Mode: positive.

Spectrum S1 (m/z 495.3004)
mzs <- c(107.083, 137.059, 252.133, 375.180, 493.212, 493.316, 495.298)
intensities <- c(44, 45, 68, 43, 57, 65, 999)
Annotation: Composition C29H45NaO3P+; not identified further. Another ion of the same compound would help confirm this. Retention 9.9 min.

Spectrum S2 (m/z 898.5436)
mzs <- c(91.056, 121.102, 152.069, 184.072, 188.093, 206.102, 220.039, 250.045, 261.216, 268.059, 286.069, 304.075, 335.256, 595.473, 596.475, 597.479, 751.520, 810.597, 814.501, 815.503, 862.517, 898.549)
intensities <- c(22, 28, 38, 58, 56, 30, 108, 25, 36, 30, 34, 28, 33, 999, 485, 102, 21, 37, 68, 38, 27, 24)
assignment <- c(NA, NA, NA, NA, NA, NA, NA, NA, NA, NA, NA, NA, NA, "C39H63O4+", NA, NA, NA, NA, "C46H73NO9P+", NA, NA, "precursor")
Annotation: Likely the lipid PI 38:7 (C47H77O13P, [M+NH4]+). Confidence 0.81. Retention 9.5 min.

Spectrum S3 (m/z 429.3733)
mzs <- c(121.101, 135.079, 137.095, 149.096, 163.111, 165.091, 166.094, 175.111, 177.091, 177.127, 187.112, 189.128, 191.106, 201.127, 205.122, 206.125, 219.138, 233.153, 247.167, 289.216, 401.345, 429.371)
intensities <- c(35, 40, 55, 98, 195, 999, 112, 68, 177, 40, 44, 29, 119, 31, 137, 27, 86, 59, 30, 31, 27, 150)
assignment <- c(NA, NA, "C9H13O+", "C10H13O+", "C11H15O+", "C10H13O2+", NA, "C12H15O+", "C11H13O2+", NA, "C13H15O+", NA, "C12H15O2+", NA, "C13H17O2+", NA, "C14H19O2+", "C15H21O2+", NA, NA, NA, "precursor")
Annotation: Likely formula C29H48O2 ([M+H]+, ion C29H49O2+). Class: Prenol lipids. Confidence 0.73. Retention 10.6 min.
Candidates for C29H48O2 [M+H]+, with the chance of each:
- C=C(C)CCCC(C)CCCC(C)CCCC1(C)CCc2c(C)c(O)c(C)c(C)c2O1 0.30
- C=C(C)C(CCC(C)CCCC(C)C)CCC1(C)CCc2c(C)c(O)c(C)c(C)c2O1 0.03
- none of these 0.67

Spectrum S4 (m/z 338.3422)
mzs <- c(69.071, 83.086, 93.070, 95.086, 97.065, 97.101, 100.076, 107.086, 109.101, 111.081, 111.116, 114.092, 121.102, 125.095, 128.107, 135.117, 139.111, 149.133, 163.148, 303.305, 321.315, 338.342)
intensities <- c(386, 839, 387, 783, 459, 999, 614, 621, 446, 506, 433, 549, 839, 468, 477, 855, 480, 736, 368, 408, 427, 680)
assignment <- c(NA, "C6H11+", "C7H9+", "C7H11+", "C6H9O+", "C7H13+", "C5H10NO+", "C8H11+", "C8H13+", "C7H11O+", "C8H15+", "C6H12NO+", "C9H13+", "C8H13O+", "C7H14NO+", "C10H15+", "C9H15O+", "C11H17+", "C12H19+", "C22H39+", "C22H41O+", "precursor")
Annotation: Likely formula C22H43NO ([M+H]+, ion C22H44NO+). Confidence 0.97. Retention 9.8 min.

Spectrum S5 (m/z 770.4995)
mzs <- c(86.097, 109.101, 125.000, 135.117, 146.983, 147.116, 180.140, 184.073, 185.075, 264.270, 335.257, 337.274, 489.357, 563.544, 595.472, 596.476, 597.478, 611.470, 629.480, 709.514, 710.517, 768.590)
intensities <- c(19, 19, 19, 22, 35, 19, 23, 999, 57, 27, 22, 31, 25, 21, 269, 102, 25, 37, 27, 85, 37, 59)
assignment <- c(NA, NA, NA, NA, NA, NA, NA, "C5H15NO4P+", NA, NA, NA, NA, NA, NA, "C39H63O4+", NA, NA, NA, NA, NA, NA, NA)
Annotation: Likely formula C41H72NO10P ([M+H]+, ion C41H73NO10P+). Confidence 0.82. Retention 8.9 min.

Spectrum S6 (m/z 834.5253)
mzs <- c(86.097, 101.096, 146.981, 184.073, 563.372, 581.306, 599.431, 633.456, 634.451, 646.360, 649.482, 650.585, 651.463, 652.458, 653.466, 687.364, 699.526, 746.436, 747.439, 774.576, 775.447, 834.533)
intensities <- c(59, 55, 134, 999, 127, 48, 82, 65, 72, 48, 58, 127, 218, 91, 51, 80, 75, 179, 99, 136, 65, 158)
assignment <- c("C5H12N+", "C6H13O+", NA, "C5H15NO4P+", NA, NA, "C37H59O6+", NA, NA, NA, "C42H65O5+", "C44H76NO2+", "C41H63O6+", "C40H62NO6+", NA, NA, NA, "C41H65NO9P+", NA, NA, NA, "precursor")
Annotation: Tentatively the lipid PC 38:8;O2 (C46H76NO10P, [M+H]+). This scan alone may not settle the call. Confidence 0.61. Retention 8.9 min.

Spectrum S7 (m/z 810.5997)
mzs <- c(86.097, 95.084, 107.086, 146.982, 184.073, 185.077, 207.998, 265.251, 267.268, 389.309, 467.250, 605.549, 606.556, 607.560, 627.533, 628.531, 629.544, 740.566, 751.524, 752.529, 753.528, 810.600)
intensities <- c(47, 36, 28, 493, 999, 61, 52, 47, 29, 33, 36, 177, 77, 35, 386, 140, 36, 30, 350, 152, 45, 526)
assignment <- c("C5H12N+", NA, NA, NA, "C5H15NO4P+", NA, NA, NA, NA, NA, NA, "C39H73O4+", "C35H77NO4P+", NA, "C41H71O4+", NA, NA, NA, "C43H76O8P+", NA, NA, "precursor")
Annotation: Composition C46H85NO8P+; not identified further. This scan alone may not settle the call. Confidence 0.97. Retention 10.5 min.

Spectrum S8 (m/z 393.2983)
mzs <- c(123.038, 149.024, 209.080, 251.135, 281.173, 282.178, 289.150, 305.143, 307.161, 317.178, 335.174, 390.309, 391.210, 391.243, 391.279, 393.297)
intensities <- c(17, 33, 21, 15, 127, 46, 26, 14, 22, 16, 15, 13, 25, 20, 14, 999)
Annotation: Tentatively Di(2-ethylhexyl) adipate, CCCCC(CC)COC(=O)CCCCC(=O)OCC(CC)CCCC or a related isomer (C22H42O4, [M+Na]+). Retention 9.8 min.

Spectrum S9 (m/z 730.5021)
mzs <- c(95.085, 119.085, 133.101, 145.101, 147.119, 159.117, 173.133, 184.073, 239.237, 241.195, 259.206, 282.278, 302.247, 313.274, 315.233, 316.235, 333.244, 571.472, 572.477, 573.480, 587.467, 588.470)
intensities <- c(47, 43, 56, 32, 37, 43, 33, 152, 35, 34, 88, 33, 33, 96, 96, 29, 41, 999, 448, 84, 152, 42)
assignment <- c("C7H11+", "C9H11+", "C10H13+", NA, NA, "C12H15+", NA, "C5H15NO4P+", NA, NA, "C18H27O+", NA, NA, "C19H37O3+", NA, NA, NA, "C37H63O4+", NA, NA, "C37H63O5+", NA)
Annotation: Tentative composition C39H73NO9P+. Confidence 0.65. Retention 9.2 min.

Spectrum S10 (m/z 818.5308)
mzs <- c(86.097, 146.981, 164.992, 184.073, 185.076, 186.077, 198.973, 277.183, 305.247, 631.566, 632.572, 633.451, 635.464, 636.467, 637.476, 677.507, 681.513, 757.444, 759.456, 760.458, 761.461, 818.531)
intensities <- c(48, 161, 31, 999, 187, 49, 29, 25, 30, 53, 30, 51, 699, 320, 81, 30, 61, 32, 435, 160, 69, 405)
assignment <- c("C5H12N+", "C2H5NaO4P+", NA, NA, NA, NA, NA, NA, NA, "C41H75O4+", NA, "C41H61O5+", NA, NA, NA, NA, NA, NA, "C41H69NaO9P+", NA, NA, "precursor")
Annotation: Tentative composition C44H78NNaO9P+. Confidence 0.83. Retention 9.0 min.

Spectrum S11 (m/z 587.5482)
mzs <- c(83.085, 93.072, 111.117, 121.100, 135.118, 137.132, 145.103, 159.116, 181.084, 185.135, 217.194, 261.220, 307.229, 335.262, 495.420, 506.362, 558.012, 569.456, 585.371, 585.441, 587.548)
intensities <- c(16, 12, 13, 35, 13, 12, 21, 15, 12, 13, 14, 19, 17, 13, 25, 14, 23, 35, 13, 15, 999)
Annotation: Composition C36H72N2NaO2+; not identified further. Another ion of the same compound would help confirm this. Retention 9.5 min.

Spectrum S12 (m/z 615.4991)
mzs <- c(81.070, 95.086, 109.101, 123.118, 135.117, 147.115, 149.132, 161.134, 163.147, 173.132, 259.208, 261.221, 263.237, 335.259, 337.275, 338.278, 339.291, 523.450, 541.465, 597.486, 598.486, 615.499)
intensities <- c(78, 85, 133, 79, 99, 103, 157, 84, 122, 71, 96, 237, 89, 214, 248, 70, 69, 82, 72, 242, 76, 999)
assignment <- c("C6H9+", "C7H11+", "C8H13+", "C9H15+", "C10H15+", NA, "C11H17+", NA, "C12H19+", "C13H17+", NA, "C18H29O+", "C18H31O+", NA, NA, NA, NA, "C36H59O2+", NA, "C39H65O4+", NA, "precursor")
Annotation: Composition C39H67O5+; not identified further. Confidence 1.00. Retention 10.5 min.

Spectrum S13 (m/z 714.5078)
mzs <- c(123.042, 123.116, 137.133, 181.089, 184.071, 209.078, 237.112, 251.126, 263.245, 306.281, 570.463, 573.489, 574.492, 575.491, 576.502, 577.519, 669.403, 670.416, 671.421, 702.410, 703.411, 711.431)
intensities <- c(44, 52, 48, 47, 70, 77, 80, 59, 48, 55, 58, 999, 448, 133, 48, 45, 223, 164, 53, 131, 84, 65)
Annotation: Composition C39H73NO8P+; not identified further. Retention 10.7 min.

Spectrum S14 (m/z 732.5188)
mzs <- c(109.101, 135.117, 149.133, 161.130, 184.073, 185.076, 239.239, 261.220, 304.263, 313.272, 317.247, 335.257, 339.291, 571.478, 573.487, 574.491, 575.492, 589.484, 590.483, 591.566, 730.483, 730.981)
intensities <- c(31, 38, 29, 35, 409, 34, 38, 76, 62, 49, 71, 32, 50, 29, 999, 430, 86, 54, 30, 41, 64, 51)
assignment <- c(NA, NA, NA, NA, "C5H15NO4P+", NA, NA, NA, "C20H34NO+", "C19H37O3+", "C21H33O2+", NA, NA, NA, "C37H65O4+", NA, NA, "C37H65O5+", NA, NA, NA, NA)
Annotation: Tentative composition C39H75NO9P+. Confidence 0.61. Retention 9.5 min.

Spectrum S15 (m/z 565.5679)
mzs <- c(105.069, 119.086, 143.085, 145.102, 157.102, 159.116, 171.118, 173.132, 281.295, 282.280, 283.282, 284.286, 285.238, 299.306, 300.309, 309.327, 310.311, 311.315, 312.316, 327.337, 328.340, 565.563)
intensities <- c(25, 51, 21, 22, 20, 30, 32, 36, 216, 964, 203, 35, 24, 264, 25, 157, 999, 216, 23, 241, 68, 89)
assignment <- c(NA, "C9H11+", NA, NA, NA, NA, NA, NA, "C18H37N2+", NA, NA, NA, NA, "C18H39N2O+", NA, "C20H41N2+", "C20H40NO+", NA, NA, "C20H43N2O+", NA, "precursor")
Annotation: Tentatively N-[2-(hexadecanoylamino)ethyl]octadecanamide, CCCCCCCCCCCCCCCCCC(=O)NCCNC(=O)CCCCCCCCCCCCCCC or a related isomer (C36H72N2O2, [M+H]+). Confidence 0.52. Retention 9.8 min.
Candidates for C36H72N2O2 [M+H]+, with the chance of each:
- N-[2-(hexadecanoylamino)ethyl]octadecanamide, CCCCCCCCCCCCCCCCCC(=O)NCCNC(=O)CCCCCCCCCCCCCCC 0.48
- none of these 0.52

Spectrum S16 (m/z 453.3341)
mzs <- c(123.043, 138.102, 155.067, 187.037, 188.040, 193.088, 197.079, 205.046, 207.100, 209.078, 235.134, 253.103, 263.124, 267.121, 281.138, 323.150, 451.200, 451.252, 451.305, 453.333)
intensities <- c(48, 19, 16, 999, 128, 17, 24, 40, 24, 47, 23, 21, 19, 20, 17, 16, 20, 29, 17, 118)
assignment <- c("C7H7O2+", NA, NA, "C9H8NaO3+", NA, NA, NA, NA, NA, NA, NA, NA, NA, NA, NA, NA, NA, NA, NA, "precursor")
Annotation: Tentative composition C28H46NaO3+. Confidence 0.58. Retention 10.8 min.
Candidates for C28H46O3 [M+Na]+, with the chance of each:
- Cc1c(O)cc2c(c1C=O)OC(C)(CCCC(C)CCCC(C)CCCC(C)C)CC2 0.11
- Cc1cc(O)c(C=O)c2c1OC(C)(CCCC(C)CCCC(C)CCCC(C)C)CC2 0.10
- CC(=O)c1c(O)ccc2c1OC(C)(CCCC(C)CCCC(C)CCCC(C)C)CC2 0.06
- CC(=O)c1cc2c(cc1O)OC(C)(CCCC(C)CCCC(C)CCCC(C)C)CC2 0.04
- none of these 0.69

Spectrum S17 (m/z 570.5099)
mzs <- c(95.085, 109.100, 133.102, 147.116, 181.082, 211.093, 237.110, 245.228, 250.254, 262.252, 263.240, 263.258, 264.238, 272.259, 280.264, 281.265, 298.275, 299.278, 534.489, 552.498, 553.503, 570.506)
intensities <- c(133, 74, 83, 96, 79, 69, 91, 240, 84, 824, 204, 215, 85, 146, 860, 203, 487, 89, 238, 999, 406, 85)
assignment <- c("C7H11+", NA, "C10H13+", "C11H15+", NA, NA, NA, NA, NA, "C18H32N+", NA, NA, NA, "C16H34NO2+", "C18H34NO+", NA, "C18H36NO2+", NA, "C34H64NO3+", "C34H66NO4+", NA, "precursor")
Annotation: Likely formula C34H67NO5 ([M+H]+, ion C34H68NO5+). Confidence 0.96. Retention 10.4 min.

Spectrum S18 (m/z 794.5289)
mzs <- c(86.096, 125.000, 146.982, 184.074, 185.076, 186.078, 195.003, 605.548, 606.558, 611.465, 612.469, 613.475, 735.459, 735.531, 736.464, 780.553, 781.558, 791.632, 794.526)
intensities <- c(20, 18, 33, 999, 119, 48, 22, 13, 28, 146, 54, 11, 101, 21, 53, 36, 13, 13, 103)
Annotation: Tentative composition C42H78NNaO9P+. Another ion of the same compound would help confirm this. Confidence 0.52. Retention 9.3 min.

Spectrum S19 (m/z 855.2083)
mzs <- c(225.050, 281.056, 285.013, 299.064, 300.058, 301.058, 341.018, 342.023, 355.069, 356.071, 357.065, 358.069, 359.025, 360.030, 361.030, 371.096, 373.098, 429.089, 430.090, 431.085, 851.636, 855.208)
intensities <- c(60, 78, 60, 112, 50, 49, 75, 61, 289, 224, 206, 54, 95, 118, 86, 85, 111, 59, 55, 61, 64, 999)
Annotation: Reads as siloxane background ion. This scan alone may not settle the call. Confidence 0.93. Retention 11.1 min.

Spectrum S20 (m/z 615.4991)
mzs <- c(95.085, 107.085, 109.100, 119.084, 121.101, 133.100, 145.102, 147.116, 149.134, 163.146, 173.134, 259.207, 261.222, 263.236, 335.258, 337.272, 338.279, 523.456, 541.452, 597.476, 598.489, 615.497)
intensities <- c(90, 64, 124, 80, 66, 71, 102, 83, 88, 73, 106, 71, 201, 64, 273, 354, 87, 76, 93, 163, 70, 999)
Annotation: Composition C39H67O5+; not identified further. Retention 10.0 min.

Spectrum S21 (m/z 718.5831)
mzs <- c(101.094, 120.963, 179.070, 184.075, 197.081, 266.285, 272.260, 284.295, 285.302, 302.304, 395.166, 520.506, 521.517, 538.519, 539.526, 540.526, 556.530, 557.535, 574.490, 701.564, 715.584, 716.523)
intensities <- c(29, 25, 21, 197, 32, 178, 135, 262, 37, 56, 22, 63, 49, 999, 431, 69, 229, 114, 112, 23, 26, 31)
assignment <- c(NA, NA, NA, "C12H10NO+", NA, NA, NA, "C18H38NO+", NA, "C18H40NO2+", NA, NA, NA, "C34H68NO3+", NA, NA, "C34H70NO4+", NA, NA, NA, NA, NA)
Annotation: Likely the lipid HexCer 34:0;O3 (C40H79NO9, [M+H]+). Confidence 0.76. Retention 10.5 min.

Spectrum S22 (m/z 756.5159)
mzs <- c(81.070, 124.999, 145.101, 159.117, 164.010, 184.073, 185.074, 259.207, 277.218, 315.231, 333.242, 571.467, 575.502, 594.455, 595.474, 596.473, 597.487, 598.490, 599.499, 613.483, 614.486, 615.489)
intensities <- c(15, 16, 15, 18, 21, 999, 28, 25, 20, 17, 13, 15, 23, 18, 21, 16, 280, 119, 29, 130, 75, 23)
assignment <- c(NA, NA, NA, NA, NA, "C5H15NO4P+", NA, NA, NA, NA, NA, NA, NA, NA, NA, NA, "C39H65O4+", NA, NA, "C39H65O5+", NA, NA)
Annotation: Tentative composition C41H75NO9P+. Confidence 0.65. Retention 9.3 min.

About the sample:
Source given for the study: food metagenome
MS platform: maXis
Preparation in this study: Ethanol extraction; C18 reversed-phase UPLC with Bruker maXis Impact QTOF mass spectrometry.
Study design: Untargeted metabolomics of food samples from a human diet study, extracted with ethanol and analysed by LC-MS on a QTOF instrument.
Material: food
Extract: ethanol
Method: C18 RP-UPLC, Bruker maXis Impact QTOF
Title: ONR - Human Diet - QTOF
